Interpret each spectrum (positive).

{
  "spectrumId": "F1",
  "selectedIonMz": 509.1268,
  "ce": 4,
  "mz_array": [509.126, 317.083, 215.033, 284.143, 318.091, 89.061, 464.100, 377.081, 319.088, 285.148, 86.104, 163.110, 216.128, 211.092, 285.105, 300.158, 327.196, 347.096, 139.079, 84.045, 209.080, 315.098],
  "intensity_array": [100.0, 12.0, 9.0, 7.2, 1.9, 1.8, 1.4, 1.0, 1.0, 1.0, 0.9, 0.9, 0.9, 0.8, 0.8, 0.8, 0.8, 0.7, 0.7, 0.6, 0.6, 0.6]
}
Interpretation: C21H26NaO13+; most likely C21H26O13 as [M+Na]+. No structure assigned.
Peaks: 509.126 = precursor | 347.096 = C12H20NaO10+ (C9H6O3 lost) | 317.083 = C20H13O4+ (CH13NaO9 lost) | 215.033 = C10H8NaO4+ | 209.080 = C9H14NaO4+ | 163.110 = C9H16NaO+ | 89.061 = C4H9O2+

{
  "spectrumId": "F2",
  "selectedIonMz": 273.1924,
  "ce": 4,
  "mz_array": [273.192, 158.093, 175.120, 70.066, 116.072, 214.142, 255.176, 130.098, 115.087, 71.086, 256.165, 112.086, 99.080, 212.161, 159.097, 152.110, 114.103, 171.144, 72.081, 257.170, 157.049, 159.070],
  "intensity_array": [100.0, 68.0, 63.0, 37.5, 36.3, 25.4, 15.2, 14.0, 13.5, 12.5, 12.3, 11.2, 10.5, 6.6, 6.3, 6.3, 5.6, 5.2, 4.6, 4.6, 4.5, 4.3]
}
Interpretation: [M+H]+ of C12H24N4O3; a weak lead is Arg-C6:0, CCCCCC(=O)NC(CCCNC(=N)N)C(=O)O or something close to it. This structure is predicted, not taken from a compound database.
Chance of each structure for C12H24N4O3 [M+H]+: Arg-C6:0, CCCCCC(=O)NC(CCCNC(=N)N)C(=O)O (in silico), p=0.64 | something else, p=0.36
Peaks: 273.192 = precursor | 175.120 = C6H15N4O2+ (C6H10O lost) | 158.093 = C6H12N3O2+ (C6H13NO lost) | 130.098 = C5H12N3O+ (C7H13NO2 lost) | 115.087 = C5H11N2O+ (C7H14N2O2 lost) | 114.103 = C5H12N3+ (C7H13NO3 lost) | 72.081 = C4H10N+ | 71.086 = C5H11+ | 70.066 = C4H8N+

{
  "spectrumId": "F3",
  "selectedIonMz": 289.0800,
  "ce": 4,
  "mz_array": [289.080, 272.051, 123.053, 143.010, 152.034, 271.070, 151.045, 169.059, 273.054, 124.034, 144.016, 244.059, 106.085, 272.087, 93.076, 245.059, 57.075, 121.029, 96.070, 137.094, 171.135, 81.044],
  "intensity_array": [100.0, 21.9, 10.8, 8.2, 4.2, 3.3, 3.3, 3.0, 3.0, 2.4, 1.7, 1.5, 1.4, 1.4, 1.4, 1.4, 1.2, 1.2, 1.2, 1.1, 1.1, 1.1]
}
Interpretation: Ion formula C12H14N2NaO5+; adduct and structure open. This ion alone may not settle the call.

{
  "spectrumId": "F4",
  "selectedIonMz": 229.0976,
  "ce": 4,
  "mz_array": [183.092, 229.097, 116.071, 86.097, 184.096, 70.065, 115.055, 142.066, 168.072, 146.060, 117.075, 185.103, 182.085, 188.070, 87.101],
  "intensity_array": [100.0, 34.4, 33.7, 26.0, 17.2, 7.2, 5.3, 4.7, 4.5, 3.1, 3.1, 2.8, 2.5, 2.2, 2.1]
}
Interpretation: Best ion formula, uncertain: C13H13N2O2+.
Chance of each structure for C13H12N2O2 [M+H]+: CC1=NC(C(=O)O)Cc2c1[nH]c1ccccc21, p=0.32 | something else, p=0.68
Peaks: 229.097 = precursor | 183.092 = C12H11N2+ (CH2O2 lost) | 142.066 = C10H8N+ (C3H5NO2 lost) | 115.055 = C9H7+ (C4H6N2O2 lost) | 70.065 = C4H8N+ (C9H5NO2 lost)

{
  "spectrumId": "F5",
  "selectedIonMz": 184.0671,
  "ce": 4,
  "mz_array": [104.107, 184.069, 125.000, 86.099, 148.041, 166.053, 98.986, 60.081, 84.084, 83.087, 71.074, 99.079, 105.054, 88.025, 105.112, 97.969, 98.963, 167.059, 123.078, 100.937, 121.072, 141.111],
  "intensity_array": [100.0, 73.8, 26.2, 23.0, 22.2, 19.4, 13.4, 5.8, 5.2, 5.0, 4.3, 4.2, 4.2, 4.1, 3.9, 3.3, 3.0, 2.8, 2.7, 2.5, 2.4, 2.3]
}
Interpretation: Fragments with one fitting formula: 60.081 C3H10N+.

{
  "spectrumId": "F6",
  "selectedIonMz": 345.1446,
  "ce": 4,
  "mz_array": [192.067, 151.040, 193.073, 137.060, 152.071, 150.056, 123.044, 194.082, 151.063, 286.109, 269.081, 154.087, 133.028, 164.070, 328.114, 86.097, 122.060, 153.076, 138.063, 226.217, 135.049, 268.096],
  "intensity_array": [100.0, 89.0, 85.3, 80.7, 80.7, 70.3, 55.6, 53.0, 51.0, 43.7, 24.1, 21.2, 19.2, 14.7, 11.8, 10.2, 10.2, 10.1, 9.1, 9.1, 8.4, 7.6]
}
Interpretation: Best ion formula, uncertain: C18H21N2O5+.
Peaks: 286.109 = C16H16NO4+ (C2H5NO lost) | 269.081 = C16H13O4+ (C2H8N2O lost) | 194.082 = C10H12NO3+ (C8H9NO2 lost) | 193.073 = C10H11NO3+• | 192.067 = C10H10NO3+ (C8H11NO2 lost) | 164.070 = C9H10NO2+ (C9H11NO3 lost) | 154.087 = C8H12NO2+ (C10H9NO3 lost) | 152.071 = C8H10NO2+ (C10H11NO3 lost) | 151.063 = C8H9NO2+• | 151.040 = C8H7O3+ (C10H14N2O2 lost) | 150.056 = C8H8NO2+ (C10H13NO3 lost) | 137.060 = C8H9O2+ | 133.028 = C8H5O2+ | 123.044 = C7H7O2+ | 122.060 = C7H8NO+ | 86.097 = C5H12N+

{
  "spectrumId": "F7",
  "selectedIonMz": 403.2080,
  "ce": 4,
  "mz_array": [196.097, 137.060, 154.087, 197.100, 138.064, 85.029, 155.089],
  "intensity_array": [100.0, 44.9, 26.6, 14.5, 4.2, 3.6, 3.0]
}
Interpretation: Fragments with one fitting formula: 154.087 C8H12NO2+, 137.060 C8H9O2+.

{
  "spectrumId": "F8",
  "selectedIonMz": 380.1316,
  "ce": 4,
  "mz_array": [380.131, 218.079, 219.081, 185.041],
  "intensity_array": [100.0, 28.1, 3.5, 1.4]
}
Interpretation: Best ion formula, uncertain: C16H23NNaO8+.
Peaks: 380.131 = precursor | 218.079 = C10H13NNaO3+ (C6H10O5 lost)

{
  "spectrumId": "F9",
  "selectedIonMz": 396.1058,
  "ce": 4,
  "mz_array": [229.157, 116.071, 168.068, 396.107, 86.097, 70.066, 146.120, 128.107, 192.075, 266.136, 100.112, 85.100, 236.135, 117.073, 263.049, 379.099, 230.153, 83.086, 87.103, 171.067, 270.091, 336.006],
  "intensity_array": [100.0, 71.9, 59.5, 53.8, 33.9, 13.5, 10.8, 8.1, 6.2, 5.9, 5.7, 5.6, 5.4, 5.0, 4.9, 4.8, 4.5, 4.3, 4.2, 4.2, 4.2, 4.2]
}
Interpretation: Ion formula C16H23KNO8+; adduct and structure open. This ion alone may not settle the call.

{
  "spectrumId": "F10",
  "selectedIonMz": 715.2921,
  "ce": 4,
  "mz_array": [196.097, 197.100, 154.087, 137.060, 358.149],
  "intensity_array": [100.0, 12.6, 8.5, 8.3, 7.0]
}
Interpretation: Best ion formula, uncertain: C32H47N2O16+. This ion alone may not settle the call.
Peaks: 196.097 = C10H14NO3+ | 154.087 = C8H12NO2+ | 137.060 = C8H9O2+

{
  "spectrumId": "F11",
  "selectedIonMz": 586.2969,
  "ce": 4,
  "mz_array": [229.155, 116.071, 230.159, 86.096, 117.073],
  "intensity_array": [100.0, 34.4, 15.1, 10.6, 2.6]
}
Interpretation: Fragments with one fitting formula: 116.071 C5H10NO2+, 86.096 C5H12N+.

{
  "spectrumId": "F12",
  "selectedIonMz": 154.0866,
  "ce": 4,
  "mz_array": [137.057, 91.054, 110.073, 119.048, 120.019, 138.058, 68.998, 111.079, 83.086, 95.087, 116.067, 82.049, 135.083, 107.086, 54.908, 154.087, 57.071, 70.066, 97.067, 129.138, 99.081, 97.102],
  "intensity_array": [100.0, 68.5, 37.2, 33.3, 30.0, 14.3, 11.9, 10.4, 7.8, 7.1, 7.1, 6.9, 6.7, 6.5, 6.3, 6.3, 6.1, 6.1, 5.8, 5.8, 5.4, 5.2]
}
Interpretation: Ion formula C8H12NO2+; adduct and structure open.

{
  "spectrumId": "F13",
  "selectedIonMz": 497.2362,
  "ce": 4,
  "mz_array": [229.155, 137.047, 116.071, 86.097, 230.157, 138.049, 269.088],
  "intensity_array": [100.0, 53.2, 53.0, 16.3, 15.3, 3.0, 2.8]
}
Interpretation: Fragments with one fitting formula: 116.071 C5H10NO2+, 86.097 C5H12N+. Commonly read as 86.097 (leucine or isoleucine immonium), though other structures fit.

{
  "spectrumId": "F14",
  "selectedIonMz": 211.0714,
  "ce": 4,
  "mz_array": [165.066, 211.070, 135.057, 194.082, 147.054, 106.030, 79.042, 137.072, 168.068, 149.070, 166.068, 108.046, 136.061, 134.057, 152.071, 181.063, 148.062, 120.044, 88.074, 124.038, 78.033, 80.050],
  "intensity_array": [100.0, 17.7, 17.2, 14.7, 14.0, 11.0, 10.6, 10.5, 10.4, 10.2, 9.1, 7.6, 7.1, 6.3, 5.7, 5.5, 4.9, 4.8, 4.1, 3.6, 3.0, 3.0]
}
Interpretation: Best ion formula, uncertain: C9H11N2O4+. The call may need more than this one scan.
Chance of each structure for C9H10N2O4 [M+H]+: 2-hydroxy-3-(pyridine-3-carbonylamino)propanoic acid, O=C(NCC(O)C(=O)O)c1cccnc1, p=0.47 | something else, p=0.53
Peaks: 211.070 = precursor | 165.066 = C8H9N2O2+ (CH2O2 lost) | 152.071 = C8H10NO2+ (CHNO2 lost) | 137.072 = C7H9N2O+ (C2H2O3 lost) | 135.057 = C7H7N2O+ (C2H4O3 lost) | 120.044 = C7H6NO+ (C2H5NO3 lost) | 106.030 = C6H4NO+ (C3H7NO3 lost) | 79.042 = C5H5N+•

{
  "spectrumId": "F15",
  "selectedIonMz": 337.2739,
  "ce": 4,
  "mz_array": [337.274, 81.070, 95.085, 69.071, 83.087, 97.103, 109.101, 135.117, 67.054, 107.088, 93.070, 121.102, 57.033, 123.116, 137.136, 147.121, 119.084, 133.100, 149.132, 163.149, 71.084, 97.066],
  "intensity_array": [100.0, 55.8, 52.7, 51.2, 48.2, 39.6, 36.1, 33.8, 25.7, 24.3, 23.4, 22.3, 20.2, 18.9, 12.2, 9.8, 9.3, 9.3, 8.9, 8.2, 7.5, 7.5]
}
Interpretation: Fragments with one fitting formula: 163.149 C12H19+, 149.132 C11H17+, 135.117 C10H15+, 121.102 C9H13+, 109.101 C8H13+, 93.070 C7H9+, 81.070 C6H9+, 67.054 C5H7+, 57.033 C3H5O+.

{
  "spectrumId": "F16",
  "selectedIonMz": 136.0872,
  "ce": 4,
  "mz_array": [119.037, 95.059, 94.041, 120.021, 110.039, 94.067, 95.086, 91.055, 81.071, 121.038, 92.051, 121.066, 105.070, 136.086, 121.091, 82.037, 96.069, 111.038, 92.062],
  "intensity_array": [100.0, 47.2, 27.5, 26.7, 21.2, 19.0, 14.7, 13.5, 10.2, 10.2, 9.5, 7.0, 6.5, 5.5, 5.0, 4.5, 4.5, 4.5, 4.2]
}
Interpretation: Ion formula C7H10N3+; adduct and structure open. This ion alone may not settle the call. Much of the strong signal is not assigned to this ion.

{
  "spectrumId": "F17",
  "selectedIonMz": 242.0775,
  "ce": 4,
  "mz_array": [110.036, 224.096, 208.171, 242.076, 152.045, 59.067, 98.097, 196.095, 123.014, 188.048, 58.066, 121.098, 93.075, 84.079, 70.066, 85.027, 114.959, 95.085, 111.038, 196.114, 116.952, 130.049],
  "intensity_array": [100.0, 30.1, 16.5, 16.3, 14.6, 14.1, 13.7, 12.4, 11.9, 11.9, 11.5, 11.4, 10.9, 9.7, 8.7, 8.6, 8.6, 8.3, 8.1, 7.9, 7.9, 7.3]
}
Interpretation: Best ion formula, uncertain: C9H12N3O5+.
Chance of each structure: Mizoribine, NC(=O)c1ncn(C2OC(CO)C(O)C2O)c1O as [M+H-H2O]+, p=0.07 | N#Cc1n[nH]c(C2OC(CO)C(O)C2O)c1O as [M+H]+, p=0.04 | N=c1c#cn(C2OC(CO)C(O)C2O)c(=O)[nH]1 as [M+H]+, p=0.03 | something else, p=0.86
Peaks: 242.076 = precursor | 152.045 = C6H6N3O2+ (C3H6O3 lost) | 110.036 = C6H6O2+• | 98.097 = C6H12N+ (C3N2O5 lost) | 95.085 = C7H11+ (C2HN3O5 lost) | 70.066 = C4H8N+ (C5H4N2O5 lost) | 58.066 = C3H8N+ (C6H4N2O5 lost)

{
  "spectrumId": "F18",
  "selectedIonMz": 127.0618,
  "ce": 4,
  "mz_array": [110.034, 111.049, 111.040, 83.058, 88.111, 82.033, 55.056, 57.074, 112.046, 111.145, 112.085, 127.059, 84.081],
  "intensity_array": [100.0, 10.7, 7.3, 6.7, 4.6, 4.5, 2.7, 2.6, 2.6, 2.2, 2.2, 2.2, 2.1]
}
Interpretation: C4H7N4O+; most likely C4H6N4O as [M+H]+. No structure assigned.

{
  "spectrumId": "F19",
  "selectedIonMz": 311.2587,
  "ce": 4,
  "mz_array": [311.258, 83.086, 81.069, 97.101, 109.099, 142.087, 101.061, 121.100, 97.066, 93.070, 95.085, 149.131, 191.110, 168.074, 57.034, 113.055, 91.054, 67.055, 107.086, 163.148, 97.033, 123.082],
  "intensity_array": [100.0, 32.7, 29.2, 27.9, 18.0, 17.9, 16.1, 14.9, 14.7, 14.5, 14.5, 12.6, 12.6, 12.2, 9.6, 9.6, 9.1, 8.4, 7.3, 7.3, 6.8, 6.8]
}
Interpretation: Ion formula C19H35O3+; adduct and structure open.

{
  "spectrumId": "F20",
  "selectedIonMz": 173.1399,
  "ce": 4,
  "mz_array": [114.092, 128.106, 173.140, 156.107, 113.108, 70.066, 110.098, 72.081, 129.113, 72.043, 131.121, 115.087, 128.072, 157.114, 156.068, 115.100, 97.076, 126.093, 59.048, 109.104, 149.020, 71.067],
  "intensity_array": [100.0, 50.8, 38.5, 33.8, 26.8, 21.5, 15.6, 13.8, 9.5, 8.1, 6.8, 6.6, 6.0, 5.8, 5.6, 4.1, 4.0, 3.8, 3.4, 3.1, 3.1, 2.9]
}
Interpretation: Best ion formula, uncertain: C7H17N4O+. The call may need more than this one scan.
Chance of each structure for C7H16N4O [M+H]+: Acetylagmatine, CC(=O)NCCCCNC(=N)N, p=0.21 | something else, p=0.79
Peaks: 173.140 = precursor | 129.113 = C5H13N4+ (C2H4O lost) | 115.087 = C5H11N2O+ (C2H6N2 lost) | 114.092 = C6H12NO+ (CH5N3 lost) | 113.108 = C6H13N2+ (CH4N2O lost) | 72.081 = C4H10N+ (C3H7N3O lost) | 70.066 = C4H8N+ (C3H9N3O lost)

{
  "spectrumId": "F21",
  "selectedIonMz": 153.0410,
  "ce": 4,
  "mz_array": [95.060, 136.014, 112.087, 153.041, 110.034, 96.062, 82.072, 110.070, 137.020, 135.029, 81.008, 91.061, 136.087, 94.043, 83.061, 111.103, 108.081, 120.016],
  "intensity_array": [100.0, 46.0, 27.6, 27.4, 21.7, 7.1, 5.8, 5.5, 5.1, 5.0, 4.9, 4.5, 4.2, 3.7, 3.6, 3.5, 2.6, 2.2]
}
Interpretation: Ion formula C5H5N4O2+; adduct and structure open. Much of the strong signal is not assigned to this ion.

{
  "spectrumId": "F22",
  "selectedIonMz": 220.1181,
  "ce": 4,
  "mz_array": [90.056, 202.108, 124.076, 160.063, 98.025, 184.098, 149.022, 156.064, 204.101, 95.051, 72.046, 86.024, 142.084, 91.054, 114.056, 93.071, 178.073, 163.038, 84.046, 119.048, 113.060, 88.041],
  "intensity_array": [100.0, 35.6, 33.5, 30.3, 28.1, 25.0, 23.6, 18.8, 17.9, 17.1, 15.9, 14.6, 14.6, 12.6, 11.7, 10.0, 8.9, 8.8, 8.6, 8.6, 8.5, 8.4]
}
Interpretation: Tentatively pantothenic acid, CC(C)(CO)C(O)C(=O)NCCC(=O)O (C9H17NO5, [M+H]+).
